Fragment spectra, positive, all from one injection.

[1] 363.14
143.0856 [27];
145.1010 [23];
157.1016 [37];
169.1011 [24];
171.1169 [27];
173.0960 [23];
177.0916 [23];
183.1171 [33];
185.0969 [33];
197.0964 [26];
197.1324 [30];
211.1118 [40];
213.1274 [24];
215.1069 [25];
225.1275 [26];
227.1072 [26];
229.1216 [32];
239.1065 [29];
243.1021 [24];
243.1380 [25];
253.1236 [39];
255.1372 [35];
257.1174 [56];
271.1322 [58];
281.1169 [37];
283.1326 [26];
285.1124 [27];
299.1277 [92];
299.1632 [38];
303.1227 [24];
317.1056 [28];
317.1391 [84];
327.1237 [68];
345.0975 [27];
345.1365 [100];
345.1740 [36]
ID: By mass alone: 171.1169 C13H15+, 169.1011 C13H13+, 157.1016 C12H13+, 145.1010 C11H13+, 143.0856 C11H11+. Eluted at 4.5 min.

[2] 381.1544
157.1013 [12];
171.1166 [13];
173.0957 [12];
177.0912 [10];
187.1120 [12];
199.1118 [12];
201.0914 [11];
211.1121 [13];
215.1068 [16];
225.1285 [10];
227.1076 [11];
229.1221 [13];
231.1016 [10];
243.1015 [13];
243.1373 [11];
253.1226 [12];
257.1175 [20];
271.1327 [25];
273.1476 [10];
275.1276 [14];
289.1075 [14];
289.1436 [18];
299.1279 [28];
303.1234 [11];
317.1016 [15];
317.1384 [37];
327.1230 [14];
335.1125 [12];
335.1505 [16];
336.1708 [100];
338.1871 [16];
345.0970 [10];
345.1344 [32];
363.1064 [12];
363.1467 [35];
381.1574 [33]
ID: By mass alone: 171.1166 C13H15+, 157.1013 C12H13+. Eluted at 4.5 min.

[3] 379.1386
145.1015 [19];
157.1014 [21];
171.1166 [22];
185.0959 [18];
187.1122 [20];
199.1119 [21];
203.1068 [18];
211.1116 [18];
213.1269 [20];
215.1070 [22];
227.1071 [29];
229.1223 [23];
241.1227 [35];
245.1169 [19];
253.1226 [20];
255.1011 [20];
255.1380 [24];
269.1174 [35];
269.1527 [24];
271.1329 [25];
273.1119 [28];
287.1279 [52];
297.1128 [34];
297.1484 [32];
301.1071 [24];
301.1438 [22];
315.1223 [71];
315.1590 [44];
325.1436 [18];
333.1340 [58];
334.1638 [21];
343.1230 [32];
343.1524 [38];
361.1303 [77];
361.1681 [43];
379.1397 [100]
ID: By mass alone: 171.1166 C13H15+, 157.1014 C12H13+, 145.1015 C11H13+. Eluted at 4.5 min.

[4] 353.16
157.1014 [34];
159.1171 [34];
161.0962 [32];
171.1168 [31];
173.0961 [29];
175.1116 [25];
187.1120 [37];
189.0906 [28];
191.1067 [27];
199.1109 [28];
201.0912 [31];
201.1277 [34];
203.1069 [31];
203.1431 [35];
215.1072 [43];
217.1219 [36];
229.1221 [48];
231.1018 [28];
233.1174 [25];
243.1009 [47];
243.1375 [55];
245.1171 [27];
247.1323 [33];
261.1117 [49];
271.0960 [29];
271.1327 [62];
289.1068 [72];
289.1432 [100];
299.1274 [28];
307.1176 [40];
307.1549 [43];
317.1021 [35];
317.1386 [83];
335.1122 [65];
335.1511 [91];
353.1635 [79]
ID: By mass alone: 171.1168 C13H15+, 159.1171 C12H15+, 157.1014 C12H13+. Eluted at 4.5 min.

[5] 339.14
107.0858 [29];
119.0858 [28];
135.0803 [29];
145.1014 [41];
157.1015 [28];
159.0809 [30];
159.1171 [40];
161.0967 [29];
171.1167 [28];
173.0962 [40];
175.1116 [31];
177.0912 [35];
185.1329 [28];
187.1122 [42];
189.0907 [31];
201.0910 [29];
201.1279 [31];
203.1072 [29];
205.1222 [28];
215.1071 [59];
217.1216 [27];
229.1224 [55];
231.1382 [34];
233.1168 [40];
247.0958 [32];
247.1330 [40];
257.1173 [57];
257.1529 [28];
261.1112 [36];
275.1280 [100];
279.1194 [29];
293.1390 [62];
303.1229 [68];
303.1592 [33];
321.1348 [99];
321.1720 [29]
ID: Probably not a sample metabolite as such: calcium adduct ion, CaC17H28O2Cl+. Estimated probability 0.63. Eluted at 4.6 min.

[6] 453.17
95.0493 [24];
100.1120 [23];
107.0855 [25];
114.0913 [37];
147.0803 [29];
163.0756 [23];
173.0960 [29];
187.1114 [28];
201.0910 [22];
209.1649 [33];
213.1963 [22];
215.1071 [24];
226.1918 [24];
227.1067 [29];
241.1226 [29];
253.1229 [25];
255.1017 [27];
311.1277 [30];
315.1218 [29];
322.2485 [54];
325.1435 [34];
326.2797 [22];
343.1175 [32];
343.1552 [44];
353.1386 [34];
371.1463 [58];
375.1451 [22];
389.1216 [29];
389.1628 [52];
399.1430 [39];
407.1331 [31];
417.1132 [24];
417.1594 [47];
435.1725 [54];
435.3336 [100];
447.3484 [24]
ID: By mass alone: 114.0913 C6H12NO+, 107.0855 C8H11+, 100.1120 C6H14N+, 95.0493 C6H7O+. Eluted at 4.6 min.

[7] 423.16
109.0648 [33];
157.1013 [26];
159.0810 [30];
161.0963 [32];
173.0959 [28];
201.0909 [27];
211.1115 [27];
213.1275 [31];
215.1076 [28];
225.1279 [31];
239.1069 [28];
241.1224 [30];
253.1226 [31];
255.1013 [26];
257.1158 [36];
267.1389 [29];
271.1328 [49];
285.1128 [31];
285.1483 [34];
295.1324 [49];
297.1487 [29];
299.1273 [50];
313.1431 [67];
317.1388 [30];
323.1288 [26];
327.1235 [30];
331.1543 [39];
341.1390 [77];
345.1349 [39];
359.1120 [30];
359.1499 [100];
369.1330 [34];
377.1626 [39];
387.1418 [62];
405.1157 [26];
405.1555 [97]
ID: Probably not a sample metabolite as such: calcium adduct ion, CaC16H33NO7S+. This scan alone may not settle the call. Estimated probability 0.80. Eluted at 4.7 min.

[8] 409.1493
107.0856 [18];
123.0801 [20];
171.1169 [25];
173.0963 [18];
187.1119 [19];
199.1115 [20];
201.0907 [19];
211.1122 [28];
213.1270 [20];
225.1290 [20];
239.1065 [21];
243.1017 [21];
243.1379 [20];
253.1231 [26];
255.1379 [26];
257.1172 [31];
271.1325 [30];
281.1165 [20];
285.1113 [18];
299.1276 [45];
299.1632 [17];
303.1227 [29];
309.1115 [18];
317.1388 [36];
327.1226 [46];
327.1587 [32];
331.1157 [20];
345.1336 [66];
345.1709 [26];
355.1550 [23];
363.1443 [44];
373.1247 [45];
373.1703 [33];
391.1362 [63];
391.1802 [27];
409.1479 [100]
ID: By mass alone: 171.1169 C13H15+, 123.0801 C8H11O+, 107.0856 C8H11+. Eluted at 4.7 min.

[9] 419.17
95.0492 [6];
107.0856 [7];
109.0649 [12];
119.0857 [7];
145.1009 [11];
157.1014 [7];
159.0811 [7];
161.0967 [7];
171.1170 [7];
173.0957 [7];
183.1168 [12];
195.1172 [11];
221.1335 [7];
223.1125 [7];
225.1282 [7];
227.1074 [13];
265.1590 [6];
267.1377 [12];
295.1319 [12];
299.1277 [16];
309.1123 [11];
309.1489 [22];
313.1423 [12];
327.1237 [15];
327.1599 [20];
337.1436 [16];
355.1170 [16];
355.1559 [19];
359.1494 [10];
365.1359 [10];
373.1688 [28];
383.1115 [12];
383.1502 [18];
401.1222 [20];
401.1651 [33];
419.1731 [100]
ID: By mass alone: 173.0957 C12H13O+, 171.1170 C13H15+, 157.1014 C12H13+, 145.1009 C11H13+, 119.0857 C9H11+, 109.0649 C7H9O+, 107.0856 C8H11+, 95.0492 C6H7O+. Eluted at 4.7 min.

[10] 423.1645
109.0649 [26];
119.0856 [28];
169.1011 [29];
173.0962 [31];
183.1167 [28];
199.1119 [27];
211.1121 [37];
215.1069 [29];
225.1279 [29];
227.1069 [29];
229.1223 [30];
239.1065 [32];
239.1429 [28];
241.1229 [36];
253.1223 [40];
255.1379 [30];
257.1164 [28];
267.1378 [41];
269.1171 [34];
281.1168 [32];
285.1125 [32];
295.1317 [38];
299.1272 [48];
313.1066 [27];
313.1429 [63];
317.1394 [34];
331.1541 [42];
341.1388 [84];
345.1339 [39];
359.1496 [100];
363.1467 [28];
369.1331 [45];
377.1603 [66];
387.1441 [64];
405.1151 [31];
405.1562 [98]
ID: By mass alone: 169.1011 C13H13+, 119.0856 C9H11+, 109.0649 C7H9O+. Eluted at 4.8 min.

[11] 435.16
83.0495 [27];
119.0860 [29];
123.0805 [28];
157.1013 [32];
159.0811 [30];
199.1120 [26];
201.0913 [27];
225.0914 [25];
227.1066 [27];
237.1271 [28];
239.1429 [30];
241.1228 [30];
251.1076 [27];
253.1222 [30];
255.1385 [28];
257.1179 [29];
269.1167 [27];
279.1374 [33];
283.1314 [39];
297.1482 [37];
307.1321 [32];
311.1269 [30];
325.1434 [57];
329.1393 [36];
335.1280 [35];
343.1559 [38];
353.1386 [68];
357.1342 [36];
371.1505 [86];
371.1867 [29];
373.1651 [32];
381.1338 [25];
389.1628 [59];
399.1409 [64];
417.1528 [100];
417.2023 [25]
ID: Probably not a sample metabolite as such: calcium adduct ion, CaC17H33NO7S+. Estimated probability 0.58. Eluted at 4.8 min.

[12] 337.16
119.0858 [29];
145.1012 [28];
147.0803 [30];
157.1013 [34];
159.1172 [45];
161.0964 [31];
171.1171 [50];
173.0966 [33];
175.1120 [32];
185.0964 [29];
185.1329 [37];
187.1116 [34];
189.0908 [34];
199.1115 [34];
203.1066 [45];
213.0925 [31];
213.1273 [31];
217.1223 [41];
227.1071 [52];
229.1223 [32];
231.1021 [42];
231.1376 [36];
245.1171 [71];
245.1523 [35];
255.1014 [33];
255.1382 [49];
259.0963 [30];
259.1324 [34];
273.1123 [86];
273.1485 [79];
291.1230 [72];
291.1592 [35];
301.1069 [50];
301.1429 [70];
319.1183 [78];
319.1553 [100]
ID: Probably not a sample metabolite as such: calcium adduct ion, CaC13H31NO4S+. Estimated probability 0.67. Eluted at 4.8 min.

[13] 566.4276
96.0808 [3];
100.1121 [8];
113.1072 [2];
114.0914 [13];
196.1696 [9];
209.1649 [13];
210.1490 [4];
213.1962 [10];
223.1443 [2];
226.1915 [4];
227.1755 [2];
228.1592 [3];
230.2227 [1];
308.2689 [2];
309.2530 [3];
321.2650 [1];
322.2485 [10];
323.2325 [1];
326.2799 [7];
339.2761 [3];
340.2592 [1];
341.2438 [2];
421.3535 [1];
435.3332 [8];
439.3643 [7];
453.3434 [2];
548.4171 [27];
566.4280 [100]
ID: By mass alone: 114.0914 C6H12NO+, 113.1072 C6H13N2+, 100.1121 C6H14N+, 96.0808 C6H10N+. Eluted at 4.9 min.

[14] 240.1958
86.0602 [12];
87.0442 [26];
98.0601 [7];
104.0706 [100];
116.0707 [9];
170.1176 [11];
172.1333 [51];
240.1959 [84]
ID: By mass alone: 172.1333 C9H18NO2+, 170.1176 C9H16NO2+, 116.0707 C5H10NO2+, 104.0706 C4H10NO2+, 98.0601 C5H8NO+, 87.0442 C4H7O2+, 86.0602 C4H8NO+. Eluted at 4.9 min.

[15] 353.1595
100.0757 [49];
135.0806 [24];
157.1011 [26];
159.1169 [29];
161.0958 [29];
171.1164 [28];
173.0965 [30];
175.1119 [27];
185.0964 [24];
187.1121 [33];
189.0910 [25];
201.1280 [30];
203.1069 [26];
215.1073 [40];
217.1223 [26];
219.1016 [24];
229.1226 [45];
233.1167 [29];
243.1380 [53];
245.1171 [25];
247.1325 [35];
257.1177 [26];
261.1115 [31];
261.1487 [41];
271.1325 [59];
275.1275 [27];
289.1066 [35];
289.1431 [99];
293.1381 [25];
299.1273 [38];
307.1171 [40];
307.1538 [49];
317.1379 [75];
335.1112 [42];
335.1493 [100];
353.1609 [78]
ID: By mass alone: 171.1164 C13H15+, 161.0958 C11H13O+, 159.1169 C12H15+, 157.1011 C12H13+, 135.0806 C9H11O+, 100.0757 C5H10NO+. Eluted at 5.0 min.

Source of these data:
Source given for the study: environmental samples
MS platform: Q Exactive
Preparation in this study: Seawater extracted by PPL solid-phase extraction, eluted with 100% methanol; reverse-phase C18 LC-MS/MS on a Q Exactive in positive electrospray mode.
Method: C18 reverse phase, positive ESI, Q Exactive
Material: seawater dissolved organic matter
Extract: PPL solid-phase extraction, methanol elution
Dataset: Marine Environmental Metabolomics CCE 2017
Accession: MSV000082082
